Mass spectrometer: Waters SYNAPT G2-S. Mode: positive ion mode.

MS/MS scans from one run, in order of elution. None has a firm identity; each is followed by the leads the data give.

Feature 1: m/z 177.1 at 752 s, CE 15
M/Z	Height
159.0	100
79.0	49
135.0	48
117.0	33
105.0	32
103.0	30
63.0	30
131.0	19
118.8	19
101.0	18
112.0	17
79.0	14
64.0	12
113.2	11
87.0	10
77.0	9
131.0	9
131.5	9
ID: Tentative composition C10H9O3+. This spectrum alone may not be enough to confirm it.

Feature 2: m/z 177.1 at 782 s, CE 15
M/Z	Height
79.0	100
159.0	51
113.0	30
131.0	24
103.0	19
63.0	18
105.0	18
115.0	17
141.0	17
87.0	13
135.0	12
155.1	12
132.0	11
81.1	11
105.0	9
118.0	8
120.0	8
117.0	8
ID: Tentative composition C10H9O3+. This spectrum alone may not be enough to confirm it.

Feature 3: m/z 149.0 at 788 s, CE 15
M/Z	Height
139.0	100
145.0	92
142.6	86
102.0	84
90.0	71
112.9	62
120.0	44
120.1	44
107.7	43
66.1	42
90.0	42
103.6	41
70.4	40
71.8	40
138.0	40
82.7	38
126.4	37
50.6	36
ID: Tentative composition C8H5O3+. A better scan would help confirm this.

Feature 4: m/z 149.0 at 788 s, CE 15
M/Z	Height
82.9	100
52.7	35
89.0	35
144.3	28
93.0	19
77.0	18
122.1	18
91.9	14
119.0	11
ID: Tentative composition C8H5O3+. A better scan would help confirm this.

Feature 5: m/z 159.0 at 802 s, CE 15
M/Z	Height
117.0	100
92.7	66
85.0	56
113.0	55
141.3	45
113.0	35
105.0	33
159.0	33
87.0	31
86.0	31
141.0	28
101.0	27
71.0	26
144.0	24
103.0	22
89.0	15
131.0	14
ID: Tentative composition C10H7O2+. This spectrum alone may not be enough to confirm it.

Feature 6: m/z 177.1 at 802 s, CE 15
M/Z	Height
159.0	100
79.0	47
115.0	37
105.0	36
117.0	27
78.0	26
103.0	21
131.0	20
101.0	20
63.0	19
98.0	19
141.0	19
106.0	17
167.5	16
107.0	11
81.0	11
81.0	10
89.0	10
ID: Tentative composition C10H9O3+. This spectrum alone may not be enough to confirm it.

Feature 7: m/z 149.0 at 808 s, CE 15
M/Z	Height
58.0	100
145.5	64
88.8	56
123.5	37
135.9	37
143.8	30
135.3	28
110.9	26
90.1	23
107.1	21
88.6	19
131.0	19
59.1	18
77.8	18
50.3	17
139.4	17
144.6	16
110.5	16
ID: Tentative composition C8H5O3+. This spectrum alone may not be enough to confirm it.

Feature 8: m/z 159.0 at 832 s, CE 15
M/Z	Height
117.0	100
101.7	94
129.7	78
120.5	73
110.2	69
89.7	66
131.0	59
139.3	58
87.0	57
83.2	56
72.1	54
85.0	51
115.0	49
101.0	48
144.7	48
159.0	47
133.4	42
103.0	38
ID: Tentative composition C10H7O2+. This spectrum alone may not be enough to confirm it.

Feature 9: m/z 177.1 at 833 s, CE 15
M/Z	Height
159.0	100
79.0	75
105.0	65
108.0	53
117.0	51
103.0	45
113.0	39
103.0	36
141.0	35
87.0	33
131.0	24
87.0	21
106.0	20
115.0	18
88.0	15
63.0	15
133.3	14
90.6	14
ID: Tentative composition C10H9O3+. This spectrum alone may not be enough to confirm it.

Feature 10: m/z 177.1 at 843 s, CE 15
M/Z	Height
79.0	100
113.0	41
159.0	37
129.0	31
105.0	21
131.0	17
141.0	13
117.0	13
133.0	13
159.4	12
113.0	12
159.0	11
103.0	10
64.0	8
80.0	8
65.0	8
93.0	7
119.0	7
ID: Tentative composition C10H9O3+. This spectrum alone may not be enough to confirm it.

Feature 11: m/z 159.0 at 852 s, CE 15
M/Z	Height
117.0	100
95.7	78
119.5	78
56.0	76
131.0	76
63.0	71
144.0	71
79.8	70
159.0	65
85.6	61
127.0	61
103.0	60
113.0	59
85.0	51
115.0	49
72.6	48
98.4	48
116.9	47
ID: Tentative composition C10H7O2+. This spectrum alone may not be enough to confirm it.

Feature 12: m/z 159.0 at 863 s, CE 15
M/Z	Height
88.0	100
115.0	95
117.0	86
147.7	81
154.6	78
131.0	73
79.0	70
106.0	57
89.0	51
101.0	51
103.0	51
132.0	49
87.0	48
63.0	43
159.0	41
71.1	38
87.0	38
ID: Tentative composition C10H7O2+. This spectrum alone may not be enough to confirm it.

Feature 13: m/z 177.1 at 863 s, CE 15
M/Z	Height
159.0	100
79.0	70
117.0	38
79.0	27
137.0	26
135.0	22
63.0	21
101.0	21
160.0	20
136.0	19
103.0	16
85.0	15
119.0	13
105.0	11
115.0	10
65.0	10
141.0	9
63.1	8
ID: Tentative composition C10H9O3+. This spectrum alone may not be enough to confirm it.

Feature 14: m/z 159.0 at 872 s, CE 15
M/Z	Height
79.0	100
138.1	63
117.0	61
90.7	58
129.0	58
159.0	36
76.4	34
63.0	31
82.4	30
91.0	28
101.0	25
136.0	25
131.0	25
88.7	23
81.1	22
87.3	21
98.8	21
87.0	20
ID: Tentative composition C10H7O2+. This spectrum alone may not be enough to confirm it.

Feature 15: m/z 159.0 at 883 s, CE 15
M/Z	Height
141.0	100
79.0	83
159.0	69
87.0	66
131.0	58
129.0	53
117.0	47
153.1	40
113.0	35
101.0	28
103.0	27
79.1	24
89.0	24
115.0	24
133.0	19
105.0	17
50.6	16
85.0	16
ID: Tentative composition C10H7O2+. This spectrum alone may not be enough to confirm it.

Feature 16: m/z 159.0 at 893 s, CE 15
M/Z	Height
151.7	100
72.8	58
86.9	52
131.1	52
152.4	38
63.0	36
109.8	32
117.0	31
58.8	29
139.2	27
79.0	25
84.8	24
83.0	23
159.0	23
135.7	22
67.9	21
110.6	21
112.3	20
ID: Tentative composition C10H7O2+. This spectrum alone may not be enough to confirm it.

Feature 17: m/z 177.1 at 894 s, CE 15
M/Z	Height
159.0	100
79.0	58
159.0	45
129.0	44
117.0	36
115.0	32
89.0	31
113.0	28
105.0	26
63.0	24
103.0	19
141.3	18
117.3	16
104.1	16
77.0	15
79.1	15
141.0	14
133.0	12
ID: Tentative composition C10H9O3+. This spectrum alone may not be enough to confirm it.

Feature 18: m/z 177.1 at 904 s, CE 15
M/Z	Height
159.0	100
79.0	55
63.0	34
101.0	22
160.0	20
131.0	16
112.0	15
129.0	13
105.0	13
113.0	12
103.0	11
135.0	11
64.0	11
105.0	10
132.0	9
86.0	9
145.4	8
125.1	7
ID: Tentative composition C10H9O3+. This spectrum alone may not be enough to confirm it.

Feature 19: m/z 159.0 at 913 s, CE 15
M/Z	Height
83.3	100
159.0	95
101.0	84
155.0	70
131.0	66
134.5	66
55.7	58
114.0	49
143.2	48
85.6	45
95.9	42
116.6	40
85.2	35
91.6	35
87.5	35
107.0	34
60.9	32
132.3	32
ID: Tentative composition C10H7O2+. This spectrum alone may not be enough to confirm it.

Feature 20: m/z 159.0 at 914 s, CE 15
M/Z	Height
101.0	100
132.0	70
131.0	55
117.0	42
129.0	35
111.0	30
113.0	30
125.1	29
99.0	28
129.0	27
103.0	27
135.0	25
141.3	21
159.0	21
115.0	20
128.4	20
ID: Tentative composition C10H7O2+. This spectrum alone may not be enough to confirm it.

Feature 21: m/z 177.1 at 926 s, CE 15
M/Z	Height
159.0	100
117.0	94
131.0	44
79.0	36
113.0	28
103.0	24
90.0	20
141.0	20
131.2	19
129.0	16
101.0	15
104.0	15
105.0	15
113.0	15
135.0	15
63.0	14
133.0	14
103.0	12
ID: Tentative composition C10H9O3+. This spectrum alone may not be enough to confirm it.

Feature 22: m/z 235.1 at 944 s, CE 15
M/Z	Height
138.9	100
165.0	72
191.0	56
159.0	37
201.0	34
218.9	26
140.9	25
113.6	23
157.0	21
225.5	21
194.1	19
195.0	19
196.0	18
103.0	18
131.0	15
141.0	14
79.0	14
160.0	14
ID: Tentative composition C11H11N2O2S+. This spectrum alone may not be enough to confirm it.

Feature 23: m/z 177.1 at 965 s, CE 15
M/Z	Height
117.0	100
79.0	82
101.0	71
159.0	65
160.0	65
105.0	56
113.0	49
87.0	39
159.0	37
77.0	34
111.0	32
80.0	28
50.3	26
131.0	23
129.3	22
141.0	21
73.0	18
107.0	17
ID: Tentative composition C10H9O3+. This spectrum alone may not be enough to confirm it.

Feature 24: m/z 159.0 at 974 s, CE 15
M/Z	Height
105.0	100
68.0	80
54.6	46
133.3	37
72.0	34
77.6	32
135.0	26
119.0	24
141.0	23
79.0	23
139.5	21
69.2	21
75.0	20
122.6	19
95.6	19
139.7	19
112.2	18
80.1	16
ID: Tentative composition C10H7O2+. This spectrum alone may not be enough to confirm it.

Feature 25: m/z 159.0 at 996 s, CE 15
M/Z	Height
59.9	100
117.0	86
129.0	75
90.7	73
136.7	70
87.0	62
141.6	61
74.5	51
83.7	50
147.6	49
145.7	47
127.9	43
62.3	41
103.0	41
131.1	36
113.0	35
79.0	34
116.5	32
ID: Tentative composition C10H7O2+. This spectrum alone may not be enough to confirm it.
